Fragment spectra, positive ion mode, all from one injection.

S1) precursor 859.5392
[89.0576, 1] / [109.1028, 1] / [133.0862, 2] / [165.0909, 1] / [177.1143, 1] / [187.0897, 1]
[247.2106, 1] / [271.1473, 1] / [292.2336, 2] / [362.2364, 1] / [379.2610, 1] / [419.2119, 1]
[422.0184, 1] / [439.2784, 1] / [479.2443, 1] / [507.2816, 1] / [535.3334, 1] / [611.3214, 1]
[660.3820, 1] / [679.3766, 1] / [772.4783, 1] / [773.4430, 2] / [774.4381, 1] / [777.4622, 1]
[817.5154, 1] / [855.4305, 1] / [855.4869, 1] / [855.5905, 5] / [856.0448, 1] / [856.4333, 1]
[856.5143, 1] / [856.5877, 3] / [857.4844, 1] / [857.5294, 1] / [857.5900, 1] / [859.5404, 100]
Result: Tentative composition C43H80NaO15+. This scan alone may not settle the call. RT 6.3 min.

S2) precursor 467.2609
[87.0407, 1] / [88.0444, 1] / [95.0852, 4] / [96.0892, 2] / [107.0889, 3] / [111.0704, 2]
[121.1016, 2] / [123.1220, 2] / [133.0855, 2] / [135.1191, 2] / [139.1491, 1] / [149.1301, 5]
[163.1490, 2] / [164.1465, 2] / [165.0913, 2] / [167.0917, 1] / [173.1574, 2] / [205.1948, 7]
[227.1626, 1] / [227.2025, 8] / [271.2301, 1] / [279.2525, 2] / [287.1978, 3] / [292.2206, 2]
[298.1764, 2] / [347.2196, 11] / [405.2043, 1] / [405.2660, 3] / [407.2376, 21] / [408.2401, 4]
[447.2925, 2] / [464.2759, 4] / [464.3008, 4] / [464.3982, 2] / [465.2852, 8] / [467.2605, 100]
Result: Tentative composition C23H40NaO8+. (p = 0.83). RT 6.3 min.
Peak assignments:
  95.0852 C7H11+
  121.1016 C9H13+
  133.0855 C6H13O3+
  165.0913 C10H13O2+
  167.0917 C6H15O5+
  205.1948 C15H25+
  227.1626 C13H23O3+
  287.1978 C17H28NaO2+
  407.2376 C21H36NaO6+ (C2H4O2 lost)
  467.2605 C23H40NaO8+ (precursor)

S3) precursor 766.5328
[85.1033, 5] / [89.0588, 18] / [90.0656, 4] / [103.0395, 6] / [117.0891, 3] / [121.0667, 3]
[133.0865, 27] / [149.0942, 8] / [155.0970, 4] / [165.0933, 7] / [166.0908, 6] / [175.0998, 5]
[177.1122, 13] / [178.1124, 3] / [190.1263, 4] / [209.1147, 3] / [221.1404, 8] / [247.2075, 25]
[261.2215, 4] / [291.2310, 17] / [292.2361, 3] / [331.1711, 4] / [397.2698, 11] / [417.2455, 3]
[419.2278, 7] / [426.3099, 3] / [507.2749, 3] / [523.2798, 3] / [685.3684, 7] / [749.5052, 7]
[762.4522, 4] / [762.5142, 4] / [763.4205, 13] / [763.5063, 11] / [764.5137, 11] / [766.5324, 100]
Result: Tentative composition C39H76NO13+. This scan alone may not settle the call. RT 6.3 min.

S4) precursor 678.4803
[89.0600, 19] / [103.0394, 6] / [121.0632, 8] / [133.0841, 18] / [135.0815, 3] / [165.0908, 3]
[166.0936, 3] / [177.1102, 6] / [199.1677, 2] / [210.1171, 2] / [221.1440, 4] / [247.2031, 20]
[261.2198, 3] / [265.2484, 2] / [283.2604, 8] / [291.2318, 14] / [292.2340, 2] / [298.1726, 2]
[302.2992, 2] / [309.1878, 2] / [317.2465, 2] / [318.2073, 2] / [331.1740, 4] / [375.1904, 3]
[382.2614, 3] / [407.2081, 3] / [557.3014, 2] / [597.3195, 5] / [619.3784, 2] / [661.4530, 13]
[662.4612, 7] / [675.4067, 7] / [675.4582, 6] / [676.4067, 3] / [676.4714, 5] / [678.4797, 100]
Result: Tentative composition C35H68NO11+. RT 6.4 min.

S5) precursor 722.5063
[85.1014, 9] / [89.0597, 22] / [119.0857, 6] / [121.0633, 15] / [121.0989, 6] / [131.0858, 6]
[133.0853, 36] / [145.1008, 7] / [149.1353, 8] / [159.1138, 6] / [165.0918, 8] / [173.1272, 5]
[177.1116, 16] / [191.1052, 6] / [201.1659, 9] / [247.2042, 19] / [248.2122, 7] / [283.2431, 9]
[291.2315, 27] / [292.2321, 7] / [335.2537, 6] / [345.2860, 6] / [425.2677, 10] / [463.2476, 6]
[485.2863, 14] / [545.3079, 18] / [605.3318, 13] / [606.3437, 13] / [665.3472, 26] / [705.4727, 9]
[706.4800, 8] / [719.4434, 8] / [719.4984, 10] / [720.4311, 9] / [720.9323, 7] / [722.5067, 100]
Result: [M+NH4]+ of C37H68O12; best candidate, uncertain: CCCCCCCCCc1ccc(OCCOCCOCCOCCOCCOCCOCCOCCOCCOCCOCCO)cc1. RT 6.4 min.

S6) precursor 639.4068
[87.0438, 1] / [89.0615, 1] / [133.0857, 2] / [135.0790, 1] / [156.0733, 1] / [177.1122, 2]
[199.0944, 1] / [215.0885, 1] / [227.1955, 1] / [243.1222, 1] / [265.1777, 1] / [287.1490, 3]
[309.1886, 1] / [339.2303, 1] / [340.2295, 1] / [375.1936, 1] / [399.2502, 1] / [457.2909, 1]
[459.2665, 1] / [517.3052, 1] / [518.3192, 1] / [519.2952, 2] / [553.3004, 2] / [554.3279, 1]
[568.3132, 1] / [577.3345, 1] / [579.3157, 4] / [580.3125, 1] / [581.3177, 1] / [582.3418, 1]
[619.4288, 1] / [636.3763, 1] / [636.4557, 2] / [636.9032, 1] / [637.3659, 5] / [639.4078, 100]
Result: Tentative composition C33H60NaO10+. RT 6.4 min.

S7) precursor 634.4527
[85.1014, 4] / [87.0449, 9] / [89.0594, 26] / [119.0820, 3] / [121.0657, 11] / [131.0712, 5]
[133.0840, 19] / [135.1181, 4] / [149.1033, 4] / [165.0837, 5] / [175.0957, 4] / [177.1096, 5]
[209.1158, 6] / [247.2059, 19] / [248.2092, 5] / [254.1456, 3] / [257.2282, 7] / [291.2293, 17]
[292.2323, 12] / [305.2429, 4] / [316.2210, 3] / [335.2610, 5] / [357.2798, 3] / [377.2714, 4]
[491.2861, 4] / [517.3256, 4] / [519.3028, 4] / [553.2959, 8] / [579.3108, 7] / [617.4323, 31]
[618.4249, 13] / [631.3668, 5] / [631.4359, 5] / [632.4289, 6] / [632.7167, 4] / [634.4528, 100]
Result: Composition C33H64NO10+; not identified further. This scan alone may not settle the call. RT 6.4 min.

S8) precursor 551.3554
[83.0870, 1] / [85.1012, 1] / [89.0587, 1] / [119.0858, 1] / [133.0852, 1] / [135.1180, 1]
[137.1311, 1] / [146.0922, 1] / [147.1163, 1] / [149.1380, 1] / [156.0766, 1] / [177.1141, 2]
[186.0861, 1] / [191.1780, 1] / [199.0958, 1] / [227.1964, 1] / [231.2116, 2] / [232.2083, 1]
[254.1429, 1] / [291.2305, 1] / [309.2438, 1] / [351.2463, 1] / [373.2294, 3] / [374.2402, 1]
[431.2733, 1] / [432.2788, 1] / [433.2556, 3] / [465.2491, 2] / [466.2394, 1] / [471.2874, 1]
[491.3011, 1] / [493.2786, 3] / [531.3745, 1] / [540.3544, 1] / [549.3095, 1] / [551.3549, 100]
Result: Composition C29H52NaO8+; not identified further. Another ion of the same compound would help confirm this. RT 6.4 min.

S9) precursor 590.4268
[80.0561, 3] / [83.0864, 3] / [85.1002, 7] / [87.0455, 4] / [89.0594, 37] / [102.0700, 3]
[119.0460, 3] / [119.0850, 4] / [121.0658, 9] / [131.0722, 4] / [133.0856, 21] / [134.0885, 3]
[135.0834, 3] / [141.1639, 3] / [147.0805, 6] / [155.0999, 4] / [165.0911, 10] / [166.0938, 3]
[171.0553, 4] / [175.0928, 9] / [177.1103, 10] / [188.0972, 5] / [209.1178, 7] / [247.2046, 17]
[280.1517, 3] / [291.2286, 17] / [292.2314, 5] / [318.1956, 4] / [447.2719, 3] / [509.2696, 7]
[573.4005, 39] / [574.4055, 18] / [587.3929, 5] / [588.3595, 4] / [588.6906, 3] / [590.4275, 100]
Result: Likely formula C31H56O9 ([M+NH4]+, ion C31H60NO9+). (p = 0.75). RT 6.4 min.
Chance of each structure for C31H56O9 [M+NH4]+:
  0.19 CCCCCCC(C)(C)c1ccc(OCCOCCOCCOCCOCCOCCOCCOCCO)cc1
  0.18 CCCCCCCCCc1ccc(OCCOCCOCCOCCOCCOCCOCCOCCO)cc1
  0.63 something else
Peak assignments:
  85.1002 C6H13+
  119.0850 C9H11+
  141.1639 C10H21+
  147.0805 C10H11O+
  165.0911 C10H13O2+
  247.2046 C17H27O+
  573.4005 C31H57O9+ (NH3 lost)
  590.4275 C31H60NO9+ (precursor)

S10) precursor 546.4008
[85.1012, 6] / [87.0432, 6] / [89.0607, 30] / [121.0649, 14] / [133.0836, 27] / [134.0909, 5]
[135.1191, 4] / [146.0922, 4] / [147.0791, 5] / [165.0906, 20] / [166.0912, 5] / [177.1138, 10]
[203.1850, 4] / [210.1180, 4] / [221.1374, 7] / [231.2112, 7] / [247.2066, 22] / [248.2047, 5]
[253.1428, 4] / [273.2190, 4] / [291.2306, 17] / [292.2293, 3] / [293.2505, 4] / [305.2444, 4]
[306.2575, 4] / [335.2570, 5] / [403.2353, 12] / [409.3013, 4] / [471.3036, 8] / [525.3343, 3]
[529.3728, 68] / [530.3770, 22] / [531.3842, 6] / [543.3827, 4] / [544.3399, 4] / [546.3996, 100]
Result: [M+NH4]+ of C29H52O8; a weak lead is CCCCCCCCCc1ccc(OCCOCCOCCOCCOCCOCCOCCO)cc1 or something close to it. (p = 0.52). RT 6.4 min.
Chance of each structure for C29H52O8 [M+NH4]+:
  0.21 CCCCCCC(C)(C)c1ccc(OCCOCCOCCOCCOCCOCCOCCO)cc1
  0.12 CCCCCCCCCc1ccc(OCCOCCOCCOCCOCCOCCOCCO)cc1
  0.67 something else
Peak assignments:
  85.1012 C6H13+
  87.0432 C4H7O2+
  121.0649 C8H9O+
  147.0791 C10H11O+
  165.0906 C10H13O2+
  231.2112 C17H27+
  253.1428 C14H21O4+
  291.2306 C19H31O2+
  529.3728 C29H53O8+ (NH3 lost)
  546.3996 C29H56NO8+ (precursor)

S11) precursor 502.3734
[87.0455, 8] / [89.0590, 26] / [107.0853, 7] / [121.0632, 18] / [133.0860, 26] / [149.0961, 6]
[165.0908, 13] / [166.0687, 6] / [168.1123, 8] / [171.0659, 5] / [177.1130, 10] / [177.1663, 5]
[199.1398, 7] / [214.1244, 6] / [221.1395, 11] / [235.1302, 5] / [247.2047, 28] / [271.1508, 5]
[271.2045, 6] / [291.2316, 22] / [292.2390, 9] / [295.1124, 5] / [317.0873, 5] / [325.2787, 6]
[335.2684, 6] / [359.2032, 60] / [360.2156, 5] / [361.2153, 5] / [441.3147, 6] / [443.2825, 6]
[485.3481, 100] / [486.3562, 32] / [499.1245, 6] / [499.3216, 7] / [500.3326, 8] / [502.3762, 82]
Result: By mass alone: 168.1123 C8H14N3O+, 149.0961 C10H13O+, 133.0860 C6H13O3+, 107.0853 C8H11+, 89.0590 C4H9O2+. Often a marker: 133.0860 (polyethylene glycol unit), 89.0590 (polyethylene glycol unit); isomers are possible. RT 6.4 min.

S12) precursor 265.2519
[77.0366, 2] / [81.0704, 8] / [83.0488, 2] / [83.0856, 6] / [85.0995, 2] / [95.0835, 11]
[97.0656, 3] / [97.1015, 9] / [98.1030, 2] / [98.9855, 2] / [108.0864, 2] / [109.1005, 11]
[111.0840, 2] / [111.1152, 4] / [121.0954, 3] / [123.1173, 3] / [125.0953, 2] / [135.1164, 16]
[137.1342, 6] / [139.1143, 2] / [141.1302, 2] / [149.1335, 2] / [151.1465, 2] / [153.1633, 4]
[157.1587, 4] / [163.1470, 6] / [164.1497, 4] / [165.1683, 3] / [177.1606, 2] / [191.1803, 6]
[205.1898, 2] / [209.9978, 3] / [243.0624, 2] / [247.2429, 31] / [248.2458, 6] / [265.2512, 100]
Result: Composition C18H33O+; not identified further. This scan alone may not settle the call. RT 6.4 min.

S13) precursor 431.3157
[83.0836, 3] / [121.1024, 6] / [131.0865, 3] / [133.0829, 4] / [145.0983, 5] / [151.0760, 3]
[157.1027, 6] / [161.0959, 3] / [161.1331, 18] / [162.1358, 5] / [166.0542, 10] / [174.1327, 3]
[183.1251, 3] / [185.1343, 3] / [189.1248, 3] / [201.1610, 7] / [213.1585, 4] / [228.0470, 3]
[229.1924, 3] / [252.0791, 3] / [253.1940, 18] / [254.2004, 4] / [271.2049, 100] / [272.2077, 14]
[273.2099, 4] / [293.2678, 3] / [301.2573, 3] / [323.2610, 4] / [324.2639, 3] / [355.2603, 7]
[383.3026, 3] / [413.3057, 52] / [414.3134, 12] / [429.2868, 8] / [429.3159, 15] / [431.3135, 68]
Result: Composition C27H43O4+; not identified further. This scan alone may not settle the call. (p = 0.93). RT 6.5 min.
Peak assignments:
  253.1940 C19H25+
  271.2049 C19H27O+
  355.2603 C24H35O2+ (C3H8O2 lost)
  413.3057 C27H41O3+ (H2O lost)
  414.3134 C27H42O3+•
  431.3135 C27H43O4+ (precursor)

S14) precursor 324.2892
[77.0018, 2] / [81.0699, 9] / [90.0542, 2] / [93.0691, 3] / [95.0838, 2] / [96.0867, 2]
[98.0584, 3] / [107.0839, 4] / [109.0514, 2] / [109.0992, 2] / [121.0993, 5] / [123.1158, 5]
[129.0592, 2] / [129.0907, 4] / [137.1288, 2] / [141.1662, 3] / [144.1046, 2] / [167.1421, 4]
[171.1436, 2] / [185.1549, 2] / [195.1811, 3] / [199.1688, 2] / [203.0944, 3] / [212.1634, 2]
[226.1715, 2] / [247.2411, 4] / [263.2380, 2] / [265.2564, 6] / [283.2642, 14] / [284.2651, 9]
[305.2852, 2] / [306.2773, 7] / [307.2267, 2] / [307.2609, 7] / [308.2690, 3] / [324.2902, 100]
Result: Composition C20H38NO2+; not identified further. RT 6.5 min.

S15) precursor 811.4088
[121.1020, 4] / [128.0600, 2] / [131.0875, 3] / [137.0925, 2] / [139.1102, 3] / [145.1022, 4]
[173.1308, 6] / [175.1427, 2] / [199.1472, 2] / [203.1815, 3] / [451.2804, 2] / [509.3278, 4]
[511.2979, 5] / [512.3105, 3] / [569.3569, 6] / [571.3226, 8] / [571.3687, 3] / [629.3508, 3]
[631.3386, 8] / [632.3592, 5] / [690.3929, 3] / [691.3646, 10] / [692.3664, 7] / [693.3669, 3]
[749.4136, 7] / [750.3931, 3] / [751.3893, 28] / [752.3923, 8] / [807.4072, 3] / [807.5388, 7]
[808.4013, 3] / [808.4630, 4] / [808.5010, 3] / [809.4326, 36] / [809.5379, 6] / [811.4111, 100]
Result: Tentative composition C41H63O16+. RT 6.5 min.

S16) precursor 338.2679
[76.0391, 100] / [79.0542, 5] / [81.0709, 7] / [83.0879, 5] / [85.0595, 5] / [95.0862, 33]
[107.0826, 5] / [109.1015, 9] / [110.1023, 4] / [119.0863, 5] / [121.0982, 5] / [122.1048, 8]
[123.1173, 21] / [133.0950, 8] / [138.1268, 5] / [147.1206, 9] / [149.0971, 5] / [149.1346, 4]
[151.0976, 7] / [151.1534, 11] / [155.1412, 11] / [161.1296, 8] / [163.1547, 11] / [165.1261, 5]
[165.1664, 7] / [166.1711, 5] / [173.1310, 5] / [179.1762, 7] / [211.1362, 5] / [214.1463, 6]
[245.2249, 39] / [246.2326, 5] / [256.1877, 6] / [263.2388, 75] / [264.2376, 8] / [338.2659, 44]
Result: A weak lead: FA 18:2 amide of glycine, C20H35NO3, [M+H]+. (p = 0.56). RT 6.5 min.
Peak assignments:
  76.0391 C2H6NO2+
  79.0542 C6H7+
  95.0862 C7H11+
  109.1015 C8H13+
  123.1173 C9H15+
  138.1268 C9H16N+
  165.1261 C11H17O+
  173.1310 C13H17+
  245.2249 C18H29+ (C2H7NO3 lost)
  338.2659 C20H36NO3+ (precursor)

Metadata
Species: Homo sapiens
Mass spectrometer: maXis impact HD
Method: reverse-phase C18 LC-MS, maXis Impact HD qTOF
Extract: 90% ethanol-water
Material: stool (fecal swab)
Dataset: American Gut Phase 1 - Metabolomics
